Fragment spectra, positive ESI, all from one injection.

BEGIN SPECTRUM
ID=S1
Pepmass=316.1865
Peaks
289.1054 : 9;
281.0817 : 9;
244.1658 : 15 "C11H22N3O3+";
201.1271 : 9;
188.0723 : 14 "C11H10NO2+";
175.1125 : 12 "C12H15O+";
174.1329 : 16;
173.1278 : 100 "C8H17N2O2+";
159.0905 : 22 "C10H11N2+";
148.0651 : 16;
147.1128 : 11 "C6H15N2O2+";
132.0789 : 21;
130.0626 : 18;
129.1035 : 9 "C6H13N2O+";
128.1074 : 19 "C7H14NO+";
117.0564 : 9 "C5H9O3+";
116.0708 : 60 "C5H10NO2+";
110.0709 : 24 "C5H8N3+";
102.0537 : 12 "C4H8NO2+";
86.0965 : 31 "C5H12N+";
84.0810 : 12 "C5H10N+";
84.0486 : 10
END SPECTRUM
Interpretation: Best ion formula, uncertain: C14H26N3O5+. Estimated probability 0.60. RT 2.0 min.
Ranked candidates for C14H25N3O5 [M+H]+: Thr-Val-Pro, CC(C)C(NC(=O)C(N)C(C)O)C(=O)N1CCCC1C(=O)O (0.18); Ser-Ile-Pro, CCC(C)C(NC(=O)C(N)CO)C(=O)N1CCCC1C(=O)O (0.12); Leu-Ser-Pro, CC(C)CC(N)C(=O)NC(CO)C(=O)N1CCCC1C(=O)O (0.09); Ser-Leu-Pro, CC(C)CC(NC(=O)C(N)CO)C(=O)N1CCCC1C(=O)O (0.08); none of these (0.53)

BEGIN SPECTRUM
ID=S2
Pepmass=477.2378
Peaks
413.2371 : 5 "C19H33N4O6+";
312.1916 : 4 "C15H26N3O4+";
249.0901 : 18;
230.1578 : 14;
229.1548 : 100 "C11H21N2O3+";
217.1172 : 4 "C9H17N2O4+";
214.0532 : 35 "C9H12NO3S+";
188.0381 : 4 "C7H10NO3S+";
185.0927 : 8 "C8H13N2O3+";
168.0658 : 27 "C8H10NO3+";
167.0822 : 5 "C8H11N2O2+";
157.0973 : 38 "C7H13N2O2+";
152.0665 : 5;
151.0629 : 47;
150.0549 : 33 "C8H8NO2+";
124.0387 : 8 "C6H6NO2+";
113.0715 : 5 "C5H9N2O+";
101.0711 : 5 "C4H9N2O+"
END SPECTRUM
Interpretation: C20H37N4O7S+; most likely C20H36N4O7S as [M+H]+. No structure assigned. Class: Polypeptides. Estimated probability 0.90. RT 2.3 min.
Ranked candidates for C20H36N4O7S [M+H]+: CCC(C)C(NC(=O)C1CCCN1C(=O)C(CCS(C)=O)NC(=O)C(N)C(C)O)C(=O)O (in silico) (0.08); CC(C)CC(NC(=O)C1CCCN1C(=O)C(CCS(C)=O)NC(=O)C(N)C(C)O)C(=O)O (in silico) (0.03); none of these (0.89)

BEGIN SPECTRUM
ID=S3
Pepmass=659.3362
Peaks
659.3328 : 100 "C27H47N8O11+ (precursor)";
512.2818 : 56;
400.1822 : 33;
390.1607 : 56;
384.2259 : 61;
373.1343 : 52;
356.1111 : 73;
355.1257 : 45;
339.1970 : 31;
338.0977 : 39;
288.1667 : 26 "C11H22N5O4+";
276.1191 : 76;
271.1418 : 38;
270.1827 : 45;
259.0930 : 46;
258.1093 : 41;
243.1080 : 78;
226.0830 : 52;
214.1220 : 49 "C14H16NO+";
171.1128 : 40 "C8H15N2O2+";
132.0769 : 31 "C4H10N3O2+";
129.1029 : 33 "C6H13N2O+"
END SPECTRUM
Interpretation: C27H47N8O11+; most likely C27H46N8O11 as [M+H]+. No structure assigned. Estimated probability 0.86. RT 2.4 min.
Ranked candidates for C27H46N8O11 [M+H]+: CCC(C)C(N)C(=O)NCC(=O)NC(C(=O)NC(CC(N)=O)C(=O)NC(CCC(N)=O)C(=O)NC(CCC(=O)O)C(=O)O)C(C)C (in silico) (0.16); none of these (0.84)

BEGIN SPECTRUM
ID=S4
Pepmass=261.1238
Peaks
189.0733 : 9;
188.0706 : 17 "C11H10NO2+";
170.0580 : 9;
159.0940 : 9;
157.1335 : 10;
155.0810 : 15 "C7H11N2O2+";
154.0734 : 23;
144.0830 : 9;
137.0785 : 11;
136.0751 : 38 "C8H10NO+";
132.0823 : 10 "C9H10N+";
130.0884 : 10;
129.1029 : 11 "C6H13N2O+";
121.0817 : 10;
120.0808 : 100 "C8H10N+";
116.0712 : 16 "C5H10NO2+";
110.0700 : 8;
108.0513 : 9;
107.0486 : 21 "C7H7O+";
103.0552 : 10 "C8H7+";
98.0600 : 8 "C5H8NO+";
91.0560 : 12 "C7H7+"
END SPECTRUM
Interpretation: Likely cyclo(tyrosyl-prolyl), O=C1NC(Cc2ccc(O)cc2)C(=O)N2CCCC12 or a close isomer (C14H16N2O3, [M+H]+). Class: Carboxylic acids and derivatives. Estimated probability 0.81. RT 2.6 min.
Ranked candidates for C14H16N2O3 [M+H]+: cyclo(tyrosyl-prolyl), O=C1NC(Cc2ccc(O)cc2)C(=O)N2CCCC12 (0.81); O=C1NC2CCCN(C2=O)C1Cc1ccc(O)cc1 (0.07); none of these (0.12)

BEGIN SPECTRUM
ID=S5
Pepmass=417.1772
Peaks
320.1246 : 14 "C15H18N3O5+";
304.1001 : 12;
303.1376 : 7;
303.0974 : 71 "C15H15N2O5+";
285.0838 : 7 "C10H13N4O6+";
284.1393 : 16 "C16H18N3O2+";
261.0860 : 9;
257.1520 : 11;
256.1444 : 37 "C15H18N3O+";
245.1173 : 8 "C15H17O3+";
229.1537 : 24;
211.1216 : 6;
170.0616 : 26 "C11H8NO+";
160.0968 : 11;
159.0925 : 100 "C10H11N2+";
148.0592 : 9;
144.0807 : 31 "C10H10N+";
132.0812 : 11 "C9H10N+";
130.0664 : 10 "C9H8N+";
129.1035 : 11 "C6H13N2O+";
125.0713 : 45 "C6H9N2O+";
110.0743 : 6
END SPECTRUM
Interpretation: Likely O=C(O)CC(NC(=O)C(Cc1c[nH]c2ccccc12)NC(=O)C1CCCN1)C(=O)O or a close isomer (C20H24N4O6, [M+H]+). Estimated probability 0.74. RT 2.6 min.
Ranked candidates for C20H24N4O6 [M+H]+: O=C(O)CC(NC(=O)C(Cc1c[nH]c2ccccc12)NC(=O)C1CCCN1)C(=O)O (0.74); none of these (0.26)

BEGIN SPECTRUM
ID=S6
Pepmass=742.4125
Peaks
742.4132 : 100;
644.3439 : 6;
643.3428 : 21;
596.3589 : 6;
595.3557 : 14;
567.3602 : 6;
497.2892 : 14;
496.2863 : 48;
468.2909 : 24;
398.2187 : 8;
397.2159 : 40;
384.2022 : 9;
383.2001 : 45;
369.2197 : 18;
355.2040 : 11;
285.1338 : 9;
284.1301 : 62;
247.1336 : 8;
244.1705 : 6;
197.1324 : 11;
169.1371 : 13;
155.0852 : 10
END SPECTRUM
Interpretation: Ranked ion formulas (unconfirmed): C41H60NO11+, score 0.12. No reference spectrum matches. RT 3.2 min.

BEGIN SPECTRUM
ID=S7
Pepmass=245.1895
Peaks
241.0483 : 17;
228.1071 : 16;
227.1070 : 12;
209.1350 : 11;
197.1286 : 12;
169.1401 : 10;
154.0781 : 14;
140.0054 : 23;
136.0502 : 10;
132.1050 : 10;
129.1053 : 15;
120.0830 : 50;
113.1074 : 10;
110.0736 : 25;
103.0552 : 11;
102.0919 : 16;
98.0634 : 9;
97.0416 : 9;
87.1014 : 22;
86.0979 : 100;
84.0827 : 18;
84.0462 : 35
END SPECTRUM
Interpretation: Small ions: 86.0979 C5H12N+, 84.0827 C5H10N+, 84.0462 C4H6NO+. Often a marker: 86.0979 (leucine or isoleucine immonium), 84.0827 (lysine or pipecolate immonium), 84.0462 (glutamate or glutamine fragment); isomers are possible. No confident formula. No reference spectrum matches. RT 2.8 min.

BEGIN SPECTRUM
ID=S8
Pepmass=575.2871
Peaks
575.2853 : 26 "C27H39N6O8+ (precursor)";
429.2186 : 23;
428.2165 : 100;
332.1657 : 13;
331.1629 : 64;
323.1717 : 7;
246.1335 : 9;
245.1300 : 51;
244.1310 : 14;
234.1111 : 11;
226.1195 : 35 "C10H16N3O3+";
218.1386 : 15;
217.1356 : 66 "C13H17N2O+";
217.0837 : 14;
216.0996 : 10;
203.1056 : 7;
198.1265 : 11 "C14H16N+";
195.1150 : 10;
187.1091 : 8 "C8H15N2O3+";
129.1033 : 7 "C6H13N2O+";
126.0560 : 10 "C6H8NO2+";
120.0823 : 42 "C8H10N+"
END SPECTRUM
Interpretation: Likely NC(=O)CCC(NC(=O)C1CCCN1C(=O)C1CCCN1C(=O)C(N)Cc1ccccc1)C(=O)NC(CO)C(=O)O or a close isomer (C27H38N6O8, [M+H]+). Estimated probability 0.76. RT 2.7 min.
Ranked candidates for C27H38N6O8 [M+H]+: NC(=O)CCC(NC(=O)C1CCCN1C(=O)C1CCCN1C(=O)C(N)Cc1ccccc1)C(=O)NC(CO)C(=O)O (0.76); none of these (0.24)

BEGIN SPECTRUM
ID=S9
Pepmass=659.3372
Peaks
659.3372 : 100 "C27H47N8O11+ (precursor)";
642.3103 : 17 "C27H44N7O11+";
512.2845 : 23;
390.1626 : 46;
384.2262 : 39;
373.1356 : 46;
356.1131 : 33;
355.1248 : 43;
339.2014 : 28;
314.0992 : 17;
276.1201 : 24;
271.1398 : 25;
270.1823 : 19;
259.0934 : 36;
258.1089 : 34;
243.1098 : 71;
226.0834 : 26;
214.1174 : 22;
171.1125 : 30 "C8H15N2O2+";
157.0985 : 17 "C7H13N2O2+";
132.0774 : 30 "C4H10N3O2+";
129.1015 : 18 "C6H13N2O+"
END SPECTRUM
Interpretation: C27H47N8O11+; most likely C27H46N8O11 as [M+H]+. No structure assigned. Estimated probability 0.88. RT 2.6 min.
Ranked candidates for C27H46N8O11 [M+H]+: CCC(C)C(N)C(=O)NCC(=O)NC(C(=O)NC(CC(N)=O)C(=O)NC(CCC(N)=O)C(=O)NC(CCC(=O)O)C(=O)O)C(C)C (in silico) (0.16); none of these (0.84)

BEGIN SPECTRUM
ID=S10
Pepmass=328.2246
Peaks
229.1582 : 8;
215.1415 : 4;
213.1611 : 8 "C11H21N2O2+";
211.1102 : 5;
186.1685 : 9;
185.1657 : 77 "C10H21N2O+";
181.0961 : 4 "C9H13N2O2+";
167.1177 : 6 "C9H15N2O+";
141.1023 : 10 "C7H13N2O+";
129.1026 : 10 "C6H13N2O+";
116.0716 : 100 "C5H10NO2+";
110.0749 : 10;
86.0977 : 57 "C5H12N+";
84.0461 : 4 "C4H6NO+"
END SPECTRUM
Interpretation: C16H30N3O4+; most likely C16H29N3O4 as [M+H]+. No structure assigned. Class: Carboxylic acids and derivatives. Estimated probability 0.96. RT 2.7 min.
Ranked candidates for C16H29N3O4 [M+H]+: Val-Leu-Pro, CC(C)CC(NC(=O)C(N)C(C)C)C(=O)N1CCCC1C(=O)O (0.25); Val-Ile-Pro, CCC(C)C(NC(=O)C(N)C(C)C)C(=O)N1CCCC1C(=O)O (0.10); none of these (0.65)

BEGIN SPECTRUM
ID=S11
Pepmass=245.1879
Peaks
197.1308 : 30 "C10H17N2O2+";
172.1110 : 15;
159.0927 : 14;
139.0904 : 18;
136.0562 : 14;
130.0883 : 18;
130.0667 : 18 "C9H8N+";
129.1040 : 46 "C6H13N2O+";
123.1165 : 26 "C9H15+";
121.0855 : 15;
120.0816 : 63 "C8H10N+";
115.0602 : 17;
112.0915 : 15;
110.0715 : 26;
103.0528 : 14 "C8H7+";
102.0914 : 72 "C5H12NO+";
96.0831 : 19;
96.0409 : 17;
91.0577 : 16;
86.0975 : 100 "C5H12N+";
84.0813 : 45 "C5H10N+";
84.0451 : 66 "C4H6NO+"
END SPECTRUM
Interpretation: C12H25N2O3+; most likely C12H24N2O3 as [M+H]+. No structure assigned. Class: Carboxylic acids and derivatives. This scan alone may not settle the call. Estimated probability 0.74. RT 2.7 min.
Ranked candidates for C12H24N2O3 [M+H]+: Leucylleucine, CC(C)CC(N)C(=O)NC(CC(C)C)C(=O)O (0.15); H-Leu-Ile-OH, CCC(C)C(NC(=O)C(N)CC(C)C)C(=O)O (0.03); none of these (0.82)

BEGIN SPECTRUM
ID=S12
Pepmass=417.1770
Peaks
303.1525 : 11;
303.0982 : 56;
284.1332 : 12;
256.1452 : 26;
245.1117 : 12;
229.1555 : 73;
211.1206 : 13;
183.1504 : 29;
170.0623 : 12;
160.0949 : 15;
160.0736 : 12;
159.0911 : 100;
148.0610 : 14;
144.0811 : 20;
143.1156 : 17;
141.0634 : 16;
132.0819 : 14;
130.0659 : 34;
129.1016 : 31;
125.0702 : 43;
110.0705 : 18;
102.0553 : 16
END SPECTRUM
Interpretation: Small ions: 102.0553 C4H8NO2+. No confident formula. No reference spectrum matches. RT 2.4 min.

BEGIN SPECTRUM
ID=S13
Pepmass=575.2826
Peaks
575.2832 : 30;
573.2797 : 12;
429.2160 : 24;
428.2137 : 100;
332.1684 : 17;
331.1591 : 66;
314.1376 : 10;
246.1273 : 10 "C18H16N+";
245.1286 : 40 "C14H17N2O2+";
244.1281 : 12;
234.1113 : 15;
227.1045 : 35;
226.1181 : 37 "C10H16N3O3+";
218.1388 : 18;
217.1333 : 81 "C13H17N2O+";
217.0820 : 18;
216.0984 : 25 "C8H14N3O4+";
201.1251 : 12 "C9H17N2O3+";
199.1077 : 22 "C9H15N2O3+";
198.1252 : 12;
187.1082 : 16 "C8H15N2O3+";
120.0814 : 41 "C8H10N+"
END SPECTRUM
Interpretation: Likely NC(=O)CCC(NC(=O)C1CCCN1C(=O)C1CCCN1C(=O)C(N)Cc1ccccc1)C(=O)NC(CO)C(=O)O or a close isomer (C27H38N6O8, [M+H]+). Class: Polypeptides. Estimated probability 0.73. RT 2.6 min.
Ranked candidates for C27H38N6O8 [M+H]+: NC(=O)CCC(NC(=O)C1CCCN1C(=O)C1CCCN1C(=O)C(N)Cc1ccccc1)C(=O)NC(CO)C(=O)O (0.73); none of these (0.27)

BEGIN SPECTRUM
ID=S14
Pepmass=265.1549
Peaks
244.1665 : 6;
242.1912 : 9;
182.0248 : 6;
167.0886 : 11;
166.0882 : 13 "C9H12NO2+";
163.0015 : 6;
162.0285 : 6;
157.1305 : 10;
147.0698 : 6;
136.0759 : 9 "C8H10NO+";
130.0852 : 13 "C6H12NO2+";
129.1005 : 10 "C6H13N2O+";
121.0846 : 15;
120.0810 : 100 "C8H10N+";
116.0721 : 15 "C5H10NO2+";
110.0713 : 24;
104.0567 : 8;
103.0546 : 15 "C8H7+";
101.0721 : 7 "C4H9N2O+";
95.0668 : 7;
84.0976 : 7;
83.0636 : 8
END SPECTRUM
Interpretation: C14H21N2O3+; most likely C14H20N2O3 as [M+H]+. No structure assigned. Class: Carboxylic acids and derivatives. Estimated probability 0.90. RT 2.5 min.

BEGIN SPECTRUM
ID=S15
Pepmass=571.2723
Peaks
428.2135 : 26;
367.1613 : 11;
359.1557 : 9;
340.1890 : 9;
331.1636 : 13;
286.1744 : 8;
286.1054 : 30;
268.0922 : 51 "C11H14N3O5+";
259.1068 : 10;
258.1098 : 11;
245.1292 : 20 "C14H17N2O2+";
240.0963 : 16;
234.1095 : 9 "C8H16N3O5+";
228.1332 : 11 "C10H18N3O3+";
227.1034 : 32;
216.0994 : 8;
199.1100 : 17;
195.1113 : 9;
188.1104 : 18;
187.1080 : 100 "C8H15N2O3+";
130.0540 : 8;
120.0799 : 11 "C8H10N+"
END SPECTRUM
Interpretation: C24H39N6O10+; most likely C24H38N6O10 as [M+H]+. No structure assigned. This scan alone may not settle the call. Estimated probability 0.77. RT 2.4 min.

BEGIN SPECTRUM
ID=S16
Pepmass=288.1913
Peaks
235.1251 : 10;
217.1283 : 9;
212.1382 : 8 "C10H18N3O2+";
202.1316 : 8;
182.0837 : 11;
171.1156 : 7;
144.1215 : 17;
143.1180 : 100 "C7H15N2O+";
129.1001 : 13;
127.0891 : 9;
123.0784 : 7;
121.0829 : 9;
120.0804 : 38 "C8H10N+";
116.0699 : 12 "C5H10NO2+";
111.0936 : 8 "C6H11N2+";
110.0709 : 16 "C5H8N3+";
103.0532 : 20 "C8H7+";
98.0611 : 7 "C5H8NO+";
86.0974 : 56 "C5H12N+";
85.8880 : 8;
85.0867 : 11;
84.0976 : 7
END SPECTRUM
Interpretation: Best ion formula, uncertain: C13H26N3O4+. Estimated probability 0.58. RT 2.4 min.
Ranked candidates for C13H25N3O4 [M+H]+: Gly-Ile-Val, CCC(C)C(NC(=O)CN)C(=O)NC(C(=O)O)C(C)C (0.19); Gly-Leu-Val, CC(C)CC(NC(=O)CN)C(=O)NC(C(=O)O)C(C)C (0.09); none of these (0.72)

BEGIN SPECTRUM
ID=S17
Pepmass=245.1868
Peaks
208.0730 : 6;
182.0433 : 5;
176.0842 : 5;
174.0919 : 5;
156.0817 : 8;
152.1047 : 5;
144.0817 : 6;
138.0334 : 6;
132.1034 : 6 "C6H14NO2+";
130.0644 : 7 "C9H8N+";
120.0816 : 16 "C8H10N+";
120.0602 : 6;
119.0760 : 5;
111.0564 : 7 "C5H7N2O+";
110.0729 : 16;
110.0252 : 5 "C5H4NO2+";
107.0585 : 5;
105.0709 : 5 "C8H9+";
98.0605 : 6 "C5H8NO+";
87.0991 : 6;
86.0967 : 100 "C5H12N+";
84.0821 : 10 "C5H10N+"
END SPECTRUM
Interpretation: Best ion formula, uncertain: C12H25N2O3+. Class: Carboxylic acids and derivatives. Estimated probability 0.60. RT 2.1 min.

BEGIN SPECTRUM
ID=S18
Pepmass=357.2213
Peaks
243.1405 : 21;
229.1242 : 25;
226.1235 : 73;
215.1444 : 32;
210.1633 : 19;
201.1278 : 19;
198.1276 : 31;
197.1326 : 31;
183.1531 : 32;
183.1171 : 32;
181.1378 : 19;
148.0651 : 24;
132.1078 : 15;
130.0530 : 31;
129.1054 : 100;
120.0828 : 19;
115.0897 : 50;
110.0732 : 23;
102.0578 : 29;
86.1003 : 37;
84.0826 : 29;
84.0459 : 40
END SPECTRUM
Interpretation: Small ions: 84.0826 C5H10N+, 84.0459 C4H6NO+. Often a marker: 84.0826 (lysine or pipecolate immonium), 84.0459 (glutamate or glutamine fragment); isomers are possible. No confident formula. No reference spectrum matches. RT 3.0 min.

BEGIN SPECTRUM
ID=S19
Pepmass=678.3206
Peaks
678.3193 : 56 "C29H44N9O10+ (precursor)";
436.1981 : 19;
435.1974 : 65;
418.1869 : 17;
417.1873 : 59;
408.2064 : 9;
407.2036 : 38;
389.1929 : 19;
357.2135 : 10;
333.1490 : 8;
332.1438 : 30;
323.1151 : 13;
322.1139 : 93;
305.1062 : 8;
304.1035 : 71;
294.1176 : 10;
245.1310 : 17;
245.0748 : 10;
244.1298 : 100;
235.0836 : 50;
185.0917 : 11;
147.0768 : 17 "C5H11N2O3+"
END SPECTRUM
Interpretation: Best ion formula, uncertain: C29H44N9O10+. Estimated probability 0.61. RT 2.2 min.

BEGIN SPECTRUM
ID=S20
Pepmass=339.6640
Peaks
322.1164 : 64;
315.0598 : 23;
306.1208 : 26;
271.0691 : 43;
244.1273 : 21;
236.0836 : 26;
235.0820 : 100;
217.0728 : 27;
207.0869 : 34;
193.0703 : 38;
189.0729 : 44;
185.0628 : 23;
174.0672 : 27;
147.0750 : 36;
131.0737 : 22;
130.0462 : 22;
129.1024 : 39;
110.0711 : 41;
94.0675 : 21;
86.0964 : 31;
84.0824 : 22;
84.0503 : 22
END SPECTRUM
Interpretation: Small ions: 86.0964 C5H12N+, 84.0824 C5H10N+. Often a marker: 86.0964 (leucine or isoleucine immonium), 84.0824 (lysine or pipecolate immonium); isomers are possible. No confident formula. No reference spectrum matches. RT 2.4 min.

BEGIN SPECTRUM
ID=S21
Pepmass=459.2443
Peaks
288.1186 : 4 "C11H18N3O6+";
262.1267 : 18;
261.1232 : 100;
246.1140 : 5;
245.1123 : 30 "C10H17N2O5+";
233.1293 : 6 "C13H17N2O2+";
218.1206 : 5;
217.1180 : 49 "C9H17N2O4+";
215.1391 : 22 "C10H19N2O3+";
201.1233 : 5 "C9H17N2O3+";
199.1089 : 6 "C9H15N2O3+";
198.1309 : 6;
197.1285 : 39 "C10H17N2O2+";
188.1457 : 4 "C13H18N+";
187.1448 : 8 "C9H19N2O2+";
155.0824 : 11 "C7H11N2O2+";
136.0759 : 21 "C8H10NO+";
129.1014 : 4 "C6H13N2O+";
116.0700 : 4 "C5H10NO2+";
107.0496 : 10 "C7H7O+";
86.0967 : 4 "C5H12N+"
END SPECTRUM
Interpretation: C20H35N4O8+; most likely C20H34N4O8 as [M+H]+. No structure assigned. Class: Polypeptides. This scan alone may not settle the call. Estimated probability 0.91. RT 2.1 min.
Ranked candidates for C20H34N4O8 [M+H]+: CCC(C)C(NC(=O)C(N)CCC(=O)O)C(=O)N1CCCC1C(=O)NC(C(=O)O)C(C)O (in silico) (0.08); CC(C)CC(NC(=O)C(N)CCC(=O)O)C(=O)N1CCCC1C(=O)NC(C(=O)O)C(C)O (in silico) (0.05); none of these (0.87)

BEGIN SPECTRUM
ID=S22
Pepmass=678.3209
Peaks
678.3214 : 54 "C29H44N9O10+ (precursor)";
436.2013 : 21;
435.1990 : 62;
417.1878 : 65;
407.2044 : 38;
389.1936 : 24;
357.2139 : 10;
333.1481 : 18;
332.1440 : 46;
323.1182 : 16;
322.1147 : 71;
305.1074 : 14;
304.1042 : 69;
294.1186 : 11;
245.1322 : 12;
245.0756 : 10;
244.1297 : 100;
235.0838 : 43;
227.1023 : 10;
185.0927 : 17 "C8H13N2O3+";
157.0960 : 10;
147.0762 : 21 "C5H11N2O3+"
END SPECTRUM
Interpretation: Best ion formula, uncertain: C29H44N9O10+. Estimated probability 0.61. RT 2.2 min.

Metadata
Source given for the study: environmental samples
Acquired on: maXis
Preparation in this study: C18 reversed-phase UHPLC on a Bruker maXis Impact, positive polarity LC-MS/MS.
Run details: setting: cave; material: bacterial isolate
Study: Cave Bacteria Metabolic Profiling
Keywords: Cave Bacteria
